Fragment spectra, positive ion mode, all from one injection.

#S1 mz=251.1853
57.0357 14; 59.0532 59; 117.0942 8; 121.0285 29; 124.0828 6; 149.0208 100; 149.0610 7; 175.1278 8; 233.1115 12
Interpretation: Best ion formula, uncertain: C12H27O5+. The call may need more than this one scan. Some main peaks are unassigned, so the spectrum may be mixed. Elutes at 582 s.

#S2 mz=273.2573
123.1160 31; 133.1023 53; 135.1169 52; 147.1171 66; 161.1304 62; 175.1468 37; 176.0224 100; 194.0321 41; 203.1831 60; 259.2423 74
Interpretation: Best ion formula, uncertain: C20H33+. Elutes at 641 s.

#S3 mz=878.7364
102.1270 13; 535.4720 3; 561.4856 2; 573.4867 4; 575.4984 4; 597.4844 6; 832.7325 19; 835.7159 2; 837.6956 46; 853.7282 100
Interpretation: Mass differences fit CH2O2 to 832.7325. By mass alone: 102.1270 C6H16N+. Elutes at 601 s.

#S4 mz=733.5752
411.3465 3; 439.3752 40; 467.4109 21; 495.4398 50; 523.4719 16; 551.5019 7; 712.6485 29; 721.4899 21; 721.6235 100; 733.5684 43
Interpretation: Ion formula C43H82KO6+; adduct and structure open. This ion alone may not settle the call. Elutes at 566 s.

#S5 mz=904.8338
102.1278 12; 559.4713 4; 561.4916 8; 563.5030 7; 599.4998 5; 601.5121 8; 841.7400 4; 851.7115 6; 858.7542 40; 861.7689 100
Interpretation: Best ion formula, uncertain: C57H110NO6+. A better scan would help confirm this. Some main peaks are unassigned, so the spectrum may be mixed. Elutes at 607 s.

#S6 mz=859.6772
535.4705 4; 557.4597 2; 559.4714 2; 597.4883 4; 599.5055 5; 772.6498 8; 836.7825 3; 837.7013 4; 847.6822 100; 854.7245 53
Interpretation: Best ion formula, uncertain: C54H92NaO6+. Elutes at 584 s.

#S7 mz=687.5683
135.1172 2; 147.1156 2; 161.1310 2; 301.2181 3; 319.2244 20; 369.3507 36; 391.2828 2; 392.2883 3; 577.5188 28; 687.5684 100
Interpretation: Best ion formula, uncertain: C45H76NaO3+. The call may need more than this one scan. Elutes at 559 s.

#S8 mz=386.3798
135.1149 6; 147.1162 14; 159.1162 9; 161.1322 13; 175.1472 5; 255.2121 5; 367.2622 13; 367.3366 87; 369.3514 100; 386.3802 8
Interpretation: Mass differences fit NH3 to 369.3514. Best ion formula, uncertain: C27H48N+. Elutes at 628 s.

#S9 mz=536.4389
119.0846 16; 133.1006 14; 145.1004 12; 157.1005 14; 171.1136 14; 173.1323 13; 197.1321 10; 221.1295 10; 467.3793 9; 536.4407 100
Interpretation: By mass alone: 173.1323 C13H17+, 157.1005 C12H13+, 145.1004 C11H13+, 133.1006 C10H13+, 119.0846 C9H11+. Elutes at 577 s.

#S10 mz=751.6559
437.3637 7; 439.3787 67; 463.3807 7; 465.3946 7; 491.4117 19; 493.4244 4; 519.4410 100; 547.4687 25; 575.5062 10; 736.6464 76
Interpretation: Best ion formula, uncertain: C45H87N2O6+. This ion alone may not settle the call. Elutes at 550 s.

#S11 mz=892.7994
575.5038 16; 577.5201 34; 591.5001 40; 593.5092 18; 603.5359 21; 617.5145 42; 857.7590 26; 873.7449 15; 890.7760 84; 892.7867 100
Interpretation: Mass differences fit H2O + NH3 to 857.7590. Ion formula C55H106NO7+; adduct and structure open. Elutes at 569 s.

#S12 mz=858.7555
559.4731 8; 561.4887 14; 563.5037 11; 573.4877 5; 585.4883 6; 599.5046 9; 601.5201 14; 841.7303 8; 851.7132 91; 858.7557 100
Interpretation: Ion formula C54H100NO6+; adduct and structure open. Elutes at 606 s.

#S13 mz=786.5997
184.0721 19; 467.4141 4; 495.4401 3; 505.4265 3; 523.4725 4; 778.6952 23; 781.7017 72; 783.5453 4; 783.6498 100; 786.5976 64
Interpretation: Main product ions: 523.4725 C33H63O4+, 184.0721 C5H15NO4P+. Best ion formula, uncertain: C44H85NO8P+. Some main peaks are unassigned, so the spectrum may be mixed. Elutes at 584 s.

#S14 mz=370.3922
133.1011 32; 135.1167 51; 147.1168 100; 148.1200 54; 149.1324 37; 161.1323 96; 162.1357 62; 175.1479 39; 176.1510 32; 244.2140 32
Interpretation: By mass alone: 161.1323 C12H17+, 149.1324 C11H17+, 147.1168 C11H15+, 135.1167 C10H15+, 133.1011 C10H13+. Elutes at 642 s.

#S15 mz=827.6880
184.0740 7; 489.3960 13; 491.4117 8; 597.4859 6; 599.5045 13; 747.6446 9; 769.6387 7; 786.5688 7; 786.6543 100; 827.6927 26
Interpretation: Best ion formula, uncertain: C51H91N2O6+. This ion alone may not settle the call. Elutes at 548 s.

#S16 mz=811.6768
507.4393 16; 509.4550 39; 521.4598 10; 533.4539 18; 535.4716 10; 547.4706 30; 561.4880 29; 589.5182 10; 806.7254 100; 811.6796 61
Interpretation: Ion formula C50H92NaO6+; adduct and structure open. This ion alone may not settle the call. Elutes at 598 s.

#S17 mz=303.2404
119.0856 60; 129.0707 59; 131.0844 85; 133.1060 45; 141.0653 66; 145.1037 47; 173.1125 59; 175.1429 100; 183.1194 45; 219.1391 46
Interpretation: Unknown. Elutes at 546 s.

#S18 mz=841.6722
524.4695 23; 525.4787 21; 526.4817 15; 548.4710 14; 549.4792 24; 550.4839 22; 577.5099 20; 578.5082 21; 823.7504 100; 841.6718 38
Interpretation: Best ion formula, uncertain: C51H94KO6+. This ion alone may not settle the call. Elutes at 606 s.

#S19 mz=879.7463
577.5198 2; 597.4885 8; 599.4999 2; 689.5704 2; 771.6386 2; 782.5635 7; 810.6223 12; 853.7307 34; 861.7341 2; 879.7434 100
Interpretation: Fragments: 853.7307 C55H97O6+, 689.5704 C43H77O6+, 597.4885 C39H65O4+, 577.5198 C37H69O4+. Best ion formula, uncertain: C57H99O6+. Elutes at 545 s.

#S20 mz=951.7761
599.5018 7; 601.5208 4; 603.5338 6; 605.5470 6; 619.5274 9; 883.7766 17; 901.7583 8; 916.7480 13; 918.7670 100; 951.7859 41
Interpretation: Best ion formula, uncertain: C59H103N2O7+. This ion alone may not settle the call. Some main peaks are unassigned, so the spectrum may be mixed. Elutes at 577 s.

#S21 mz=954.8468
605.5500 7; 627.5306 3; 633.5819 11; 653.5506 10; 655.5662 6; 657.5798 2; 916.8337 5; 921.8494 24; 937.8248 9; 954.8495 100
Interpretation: Ion formula C61H112NO6+; adduct and structure open. Likely class: Glycerolipids. Elutes at 645 s.

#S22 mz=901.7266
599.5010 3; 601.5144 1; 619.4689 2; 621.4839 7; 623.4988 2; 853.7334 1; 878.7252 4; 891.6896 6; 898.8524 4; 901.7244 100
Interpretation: Ion formula C57H98NaO6+; adduct and structure open. A better scan would help confirm this. Elutes at 601 s.

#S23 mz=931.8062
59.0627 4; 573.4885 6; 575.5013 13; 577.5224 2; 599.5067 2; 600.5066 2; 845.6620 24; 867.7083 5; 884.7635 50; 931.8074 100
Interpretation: Best ion formula, uncertain: C57H107N2O7+. This ion alone may not settle the call. Elutes at 574 s.

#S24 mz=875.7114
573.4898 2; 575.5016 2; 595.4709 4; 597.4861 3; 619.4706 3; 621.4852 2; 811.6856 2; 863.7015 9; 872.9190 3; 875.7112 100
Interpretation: Best ion formula, uncertain: C55H96NaO6+. Elutes at 598 s.

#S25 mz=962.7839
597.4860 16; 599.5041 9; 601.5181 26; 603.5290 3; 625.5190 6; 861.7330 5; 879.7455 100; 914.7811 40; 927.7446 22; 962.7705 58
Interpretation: Mass differences fit H2O + NH3 to 927.7446, CH4S to 914.7811. Elutes at 546 s.

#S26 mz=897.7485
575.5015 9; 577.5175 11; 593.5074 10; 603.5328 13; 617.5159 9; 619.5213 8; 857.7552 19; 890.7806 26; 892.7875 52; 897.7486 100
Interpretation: Ion formula C55H102NaO7+; adduct and structure open. This ion alone may not settle the call. Elutes at 569 s.

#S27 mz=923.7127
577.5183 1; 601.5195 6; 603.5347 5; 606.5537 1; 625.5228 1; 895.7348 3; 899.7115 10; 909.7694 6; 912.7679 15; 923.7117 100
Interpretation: Ion formula C59H96NaO6+; adduct and structure open. This ion alone may not settle the call. Elutes at 589 s.

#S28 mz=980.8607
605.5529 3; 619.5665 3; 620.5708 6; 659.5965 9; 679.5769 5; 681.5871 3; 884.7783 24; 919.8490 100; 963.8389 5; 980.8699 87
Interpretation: Main product ions: 963.8389 C63H111O6+, 919.8490 C62H111O4+, 659.5965 C43H79O4+. Best ion formula, uncertain: C63H114NO6+. Elutes at 648 s.

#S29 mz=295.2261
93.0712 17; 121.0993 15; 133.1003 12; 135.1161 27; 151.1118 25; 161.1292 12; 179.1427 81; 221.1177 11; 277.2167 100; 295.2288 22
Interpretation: By mass alone: 135.1161 C10H15+, 133.1003 C10H13+. Formula candidates: C18H31O3+ 0.91. If right, neutral C18H30O3, [M+H]+. Elutes at 564 s.

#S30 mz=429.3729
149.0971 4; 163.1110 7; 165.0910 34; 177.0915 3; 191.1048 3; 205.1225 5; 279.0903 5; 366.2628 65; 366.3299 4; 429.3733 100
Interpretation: Fragments: 205.1225 C13H17O2+, 177.0915 C11H13O2+, 165.0910 C10H13O2+, 163.1110 C11H15O+. Best ion formula, uncertain: C29H49O2+. Elutes at 585 s.

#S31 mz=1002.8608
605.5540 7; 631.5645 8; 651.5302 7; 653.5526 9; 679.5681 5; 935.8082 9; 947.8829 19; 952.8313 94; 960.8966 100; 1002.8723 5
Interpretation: Best ion formula, uncertain: C60H117NNaO8+. This ion alone may not settle the call. Elutes at 635 s.

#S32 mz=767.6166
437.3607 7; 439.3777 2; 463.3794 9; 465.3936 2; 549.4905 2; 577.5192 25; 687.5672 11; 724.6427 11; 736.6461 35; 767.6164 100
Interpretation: Best ion formula, uncertain: C47H84NaO6+. Elutes at 560 s.

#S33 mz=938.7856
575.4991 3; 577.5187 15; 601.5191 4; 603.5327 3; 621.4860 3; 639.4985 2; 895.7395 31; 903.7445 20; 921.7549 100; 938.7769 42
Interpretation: Mass differences fit NH3 to 921.7549, H2O + NH3 to 903.7445. Elutes at 556 s.

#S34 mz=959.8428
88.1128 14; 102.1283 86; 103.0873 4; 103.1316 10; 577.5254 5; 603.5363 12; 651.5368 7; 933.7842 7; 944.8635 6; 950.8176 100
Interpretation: Best ion formula, uncertain: C64H111O5+. Elutes at 625 s.

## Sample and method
Sample metadata: run type: pooled QC; method: QTOF positive mode
Study: Metabolomics Workbench ST000681 - GNPS - Retinal tissue knockout to study efflux of cholesterol (AGCA1/G1 double KO - TY and LysM cre)
Tags: Metabolomics Workbench, ST000681, MS analysis
Accession: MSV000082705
